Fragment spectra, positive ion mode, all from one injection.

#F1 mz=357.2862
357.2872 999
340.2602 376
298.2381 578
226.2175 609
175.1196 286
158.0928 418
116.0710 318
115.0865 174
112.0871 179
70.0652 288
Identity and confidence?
Tentatively Arg-C12:0, CCCCCCCCCCCC(=O)NC(CCCNC(=N)N)C(=O)O or a related isomer (C18H36N4O3, [M+H]+). Retention 15.1 min.
Ranked candidates for C18H36N4O3 [M+H]+: Arg-C12:0, CCCCCCCCCCCC(=O)NC(CCCNC(=N)N)C(=O)O: 0.59; something else: 0.41
Peak assignments: 357.2872 C18H37N4O3+ (precursor); 340.2602 C18H34N3O3+; 298.2381 C17H32NO3+; 226.2175 C14H28NO+; 175.1196 C6H15N4O2+; 158.0928 C6H12N3O2+; 116.0710 C5H10NO2+; 115.0865 C5H11N2O+; 112.0871 C5H10N3+; 70.0652 C4H8N+

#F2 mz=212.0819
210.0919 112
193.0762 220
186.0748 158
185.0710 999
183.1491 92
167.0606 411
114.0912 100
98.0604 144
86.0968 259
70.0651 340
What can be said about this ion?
Best ion formula, uncertain: C12H10N3O+. This spectrum alone may not be enough to confirm it. Retention 15.0 min.
Ranked candidates for C12H9N3O [M+H]+: 9H-Pyrido[3,4-b]indole-1-carboxamide, NC(=O)c1nccc2c1[nH]c1ccccc12: 0.18; 9H-pyrido[3,4-b]indole-3-carboxamide, NC(=O)c1cc2c(cn1)[nH]c1ccccc12: 0.09; something else: 0.73
Peak assignments: 185.0710 C11H9N2O+; 167.0606 C11H7N2+

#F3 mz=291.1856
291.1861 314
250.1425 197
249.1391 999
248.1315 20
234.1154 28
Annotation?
Best ion formula, uncertain: C20H23N2+. Retention 14.7 min.
Peak assignments: 291.1861 C20H23N2+ (precursor); 249.1391 C17H17N2+

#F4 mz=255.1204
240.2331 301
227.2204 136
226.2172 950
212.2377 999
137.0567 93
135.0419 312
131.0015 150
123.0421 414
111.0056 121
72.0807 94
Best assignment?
Small ions: 72.0807 C4H10N+. No confident formula. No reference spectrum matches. Retention 15.2 min.

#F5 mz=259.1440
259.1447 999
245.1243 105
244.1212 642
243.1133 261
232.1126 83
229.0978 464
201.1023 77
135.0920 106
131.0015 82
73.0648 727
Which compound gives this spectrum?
Likely formula C15H18N2O2 ([M+H]+, ion C15H19N2O2+). Retention 15.5 min.
Peak assignments: 259.1447 C15H19N2O2+ (precursor); 244.1212 C14H16N2O2+•; 243.1133 C14H15N2O2+; 229.0978 C13H13N2O2+; 201.1023 C12H13N2O+; 135.0920 C8H11N2+; 73.0648 C4H9O+

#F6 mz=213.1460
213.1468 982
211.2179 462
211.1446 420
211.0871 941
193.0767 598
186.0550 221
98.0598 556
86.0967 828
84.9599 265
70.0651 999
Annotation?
No confident formula. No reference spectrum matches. Retention 14.7 min.

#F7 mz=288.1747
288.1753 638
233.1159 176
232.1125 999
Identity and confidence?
Likely formula C21H21N ([M+H]+, ion C21H22N+). Retention 15.4 min.
Peak assignments: 288.1753 C21H22N+ (precursor); 232.1125 C17H14N+

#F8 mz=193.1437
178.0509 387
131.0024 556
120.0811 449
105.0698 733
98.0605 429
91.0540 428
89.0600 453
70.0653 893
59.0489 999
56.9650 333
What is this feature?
Small ions: 120.0811 C8H10N+, 89.0600 C4H9O2+, 70.0653 C4H8N+, 59.0489 C3H7O+. No confident formula. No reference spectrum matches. Retention 14.8 min.

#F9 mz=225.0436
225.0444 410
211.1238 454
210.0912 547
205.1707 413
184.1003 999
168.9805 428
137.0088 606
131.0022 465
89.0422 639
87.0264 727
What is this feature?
Mass differences fit C4H8 to 168.9805. No confident formula. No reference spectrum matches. Retention 15.0 min.

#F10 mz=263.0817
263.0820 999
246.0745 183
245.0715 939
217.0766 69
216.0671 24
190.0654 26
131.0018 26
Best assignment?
Mass differences fit H2O to 245.0715. Ranked ion formulas (unconfirmed): C16H11N2O2+, score 0.86. Top candidate: [M+H]+ of C16H10N2O2. If C16H11N2O2+: main product ions: 245.0715 C16H9N2O+, 217.0766 C15H9N2+. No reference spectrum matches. Retention 14.8 min.

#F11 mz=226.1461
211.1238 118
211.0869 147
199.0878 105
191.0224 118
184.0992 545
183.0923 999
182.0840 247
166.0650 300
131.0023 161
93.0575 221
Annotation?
Mass differences fit C3H6 to 184.0992. No confident formula. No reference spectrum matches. Retention 16.5 min.

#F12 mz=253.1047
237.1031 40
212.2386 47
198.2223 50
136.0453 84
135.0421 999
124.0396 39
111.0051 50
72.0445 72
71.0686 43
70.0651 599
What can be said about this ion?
Small ions: 72.0445 C3H6NO+, 70.0651 C4H8N+. No confident formula. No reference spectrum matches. Retention 16.3 min.

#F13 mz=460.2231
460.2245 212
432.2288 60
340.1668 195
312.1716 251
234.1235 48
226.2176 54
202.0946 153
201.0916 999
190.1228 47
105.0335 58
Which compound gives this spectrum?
Likely formula C27H29N3O4 ([M+H]+, ion C27H30N3O4+). Retention 15.2 min.
Peak assignments: 460.2245 C27H30N3O4+ (precursor); 432.2288 C26H30N3O3+; 340.1668 C19H22N3O3+; 312.1716 C18H22N3O2+; 234.1235 C12H16N3O2+; 201.0916 C13H13O2+; 190.1228 C12H16NO+; 105.0335 C7H5O+

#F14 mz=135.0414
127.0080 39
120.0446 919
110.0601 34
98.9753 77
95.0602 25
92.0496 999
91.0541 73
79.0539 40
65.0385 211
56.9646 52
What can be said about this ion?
Small ions: 65.0385 C5H5+. No confident formula. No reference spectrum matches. Retention 16.4 min.

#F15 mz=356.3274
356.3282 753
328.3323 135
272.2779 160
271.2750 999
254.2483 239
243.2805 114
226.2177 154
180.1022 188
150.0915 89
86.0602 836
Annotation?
Mass differences fit CO to 328.3323. Small ions: 86.0602 C4H8NO+. Ranked ion formulas (unconfirmed): C20H42N3O2+, score 0.27. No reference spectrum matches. Retention 14.8 min.

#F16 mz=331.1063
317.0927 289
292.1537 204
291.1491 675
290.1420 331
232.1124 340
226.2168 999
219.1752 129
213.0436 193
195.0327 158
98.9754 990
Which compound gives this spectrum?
No confident formula. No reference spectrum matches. Retention 14.4 min.

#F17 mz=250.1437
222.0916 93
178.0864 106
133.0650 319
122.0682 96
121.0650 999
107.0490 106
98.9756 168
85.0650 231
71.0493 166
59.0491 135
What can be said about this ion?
Ranked ion formulas (unconfirmed): C14H20NO3+, score 0.56. Top candidate: [M+H]+ of C14H19NO3. If C14H20NO3+: peaks explained: 178.0864 C10H12NO2+, 133.0650 C9H9O+, 121.0650 C8H9O+, 107.0490 C7H7O+, 85.0650 C5H9O+, 71.0493 C4H7O+, 59.0491 C3H7O+. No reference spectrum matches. Retention 14.5 min.

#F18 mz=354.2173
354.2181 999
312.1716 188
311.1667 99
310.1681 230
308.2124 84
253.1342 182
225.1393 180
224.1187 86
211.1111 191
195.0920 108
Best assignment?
Likely formula C21H27N3O2 ([M+H]+, ion C21H28N3O2+). Retention 14.5 min.
Peak assignments: 312.1716 C18H22N3O2+; 310.1681 C19H22N2O2+•; 308.2124 C20H26N3+; 253.1342 C16H17N2O+; 225.1393 C15H17N2+; 224.1187 C14H14N3+; 195.0920 C13H11N2+

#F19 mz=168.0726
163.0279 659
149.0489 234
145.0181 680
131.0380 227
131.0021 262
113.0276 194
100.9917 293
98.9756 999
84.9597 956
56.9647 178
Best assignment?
No confident formula. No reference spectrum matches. Retention 15.8 min.

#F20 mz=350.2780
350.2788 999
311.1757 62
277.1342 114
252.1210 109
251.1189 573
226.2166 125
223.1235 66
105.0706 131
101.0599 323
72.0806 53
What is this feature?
The ion is C18H37N3NaO2+. This ion alone may not settle the call. Retention 14.9 min.

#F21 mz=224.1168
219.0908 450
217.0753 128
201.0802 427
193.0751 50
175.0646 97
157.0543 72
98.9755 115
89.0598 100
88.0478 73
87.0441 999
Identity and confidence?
Small ions: 89.0598 C4H9O2+, 87.0441 C4H7O2+. No confident formula. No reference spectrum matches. Retention 15.9 min.

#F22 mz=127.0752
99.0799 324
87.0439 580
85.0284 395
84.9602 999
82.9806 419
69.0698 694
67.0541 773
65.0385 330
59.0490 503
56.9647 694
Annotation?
Mass differences fit CO to 99.0799, C3H6 to 85.0284, C2H4O2 to 67.0541. Small ions: 87.0439 C4H7O2+, 85.0284 C4H5O2+, 69.0698 C5H9+, 67.0541 C5H7+, 65.0385 C5H5+, 59.0490 C3H7O+. No confident formula. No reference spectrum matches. Retention 16.3 min.

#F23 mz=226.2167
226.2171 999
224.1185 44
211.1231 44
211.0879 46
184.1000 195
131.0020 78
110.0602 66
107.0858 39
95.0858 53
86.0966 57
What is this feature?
Best ion formula, uncertain: C14H28NO+. This spectrum alone may not be enough to confirm it. Retention 14.9 min.

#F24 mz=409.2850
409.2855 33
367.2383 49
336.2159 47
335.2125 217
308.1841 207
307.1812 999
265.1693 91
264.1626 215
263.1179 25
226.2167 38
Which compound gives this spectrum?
Best ion formula, uncertain: C26H37N2O2+. Retention 15.7 min.
Peak assignments: 409.2855 C26H37N2O2+ (precursor); 367.2383 C23H31N2O2+; 335.2125 C22H27N2O+; 307.1812 C20H23N2O+; 265.1693 C18H21N2+; 264.1626 C18H20N2+•

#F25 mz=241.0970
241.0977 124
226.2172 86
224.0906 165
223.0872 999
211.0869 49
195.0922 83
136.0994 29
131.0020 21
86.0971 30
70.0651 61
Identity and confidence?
[M+H]+ of C14H12N2O2; probably O=C(O)CCc1nccc2c1[nH]c1ccccc12 or a near isomer. Retention 15.2 min.
Ranked candidates for C14H12N2O2 [M+H]+: O=C(O)CCc1nccc2c1[nH]c1ccccc12: 0.24; 1-[3-(hydroxymethyl)-9H-pyrido[3,4-b]indol-1-yl]ethanone, CC(=O)c1nc(CO)cc2c1[nH]c1ccccc12: 0.08; 3-(5H-pyrido[4,3-b]indol-6-yl)propanoic acid, O=C(O)CCc1cccc2c1[nH]c1ccncc12: 0.03; something else: 0.65
Peak assignments: 223.0872 C14H11N2O+; 211.0869 C13H11N2O+; 195.0922 C13H11N2+; 70.0651 C4H8N+

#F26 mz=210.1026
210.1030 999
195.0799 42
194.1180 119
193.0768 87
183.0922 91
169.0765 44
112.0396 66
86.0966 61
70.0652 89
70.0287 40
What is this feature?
Best ion formula, uncertain: C13H12N3+. This spectrum alone may not be enough to confirm it. Retention 15.8 min.

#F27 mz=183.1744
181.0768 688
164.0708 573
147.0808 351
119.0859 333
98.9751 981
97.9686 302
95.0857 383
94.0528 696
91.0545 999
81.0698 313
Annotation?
Small ions: 95.0857 C7H11+, 81.0698 C6H9+. No confident formula. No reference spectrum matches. Retention 16.4 min.

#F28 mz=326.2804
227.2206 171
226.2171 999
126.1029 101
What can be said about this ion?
Tentatively N-[2-(3-oxopiperazin-1-yl)ethyl]dodecanamide, CCCCCCCCCCCC(=O)NCCN1CCNC(=O)C1 or a related isomer (C18H35N3O2, [M+H]+). Likely class: Carboxylic acids and derivatives. Retention 16.1 min.
Ranked candidates for C18H35N3O2 [M+H]+: N-[2-(3-oxopiperazin-1-yl)ethyl]dodecanamide, CCCCCCCCCCCC(=O)NCCN1CCNC(=O)C1: 0.35; something else: 0.65
Peak assignments: 226.2171 C14H28NO+; 126.1029 C6H12N3+

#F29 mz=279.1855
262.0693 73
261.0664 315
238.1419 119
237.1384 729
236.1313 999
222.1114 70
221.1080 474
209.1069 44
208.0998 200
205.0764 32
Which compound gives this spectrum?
Likely formula C19H22N2 ([M+H]+, ion C19H23N2+). Retention 14.9 min.
Ranked candidates for C19H22N2 [M+H]+: CCN(c1ccc(-c2cc3ccccc3[nH]2)cc1)C(C)C (in silico): 0.10; something else: 0.90
Peak assignments: 237.1384 C16H17N2+; 236.1313 C16H16N2+•; 221.1080 C15H13N2+; 209.1069 C14H13N2+; 208.0998 C14H12N2+•

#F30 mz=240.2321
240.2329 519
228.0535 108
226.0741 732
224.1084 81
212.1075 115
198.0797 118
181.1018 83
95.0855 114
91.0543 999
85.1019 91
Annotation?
Small ions: 95.0855 C7H11+, 85.1019 C6H13+. No confident formula. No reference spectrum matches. Retention 16.3 min.

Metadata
Mass spectrometer: maXis
Preparation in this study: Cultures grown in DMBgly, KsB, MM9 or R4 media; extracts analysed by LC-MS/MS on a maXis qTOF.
Run type: medium control
Medium: R4
Study: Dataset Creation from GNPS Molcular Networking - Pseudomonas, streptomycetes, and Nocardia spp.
Tags: paired omics, Pseudomonas, Nocardia, Streptomycetes
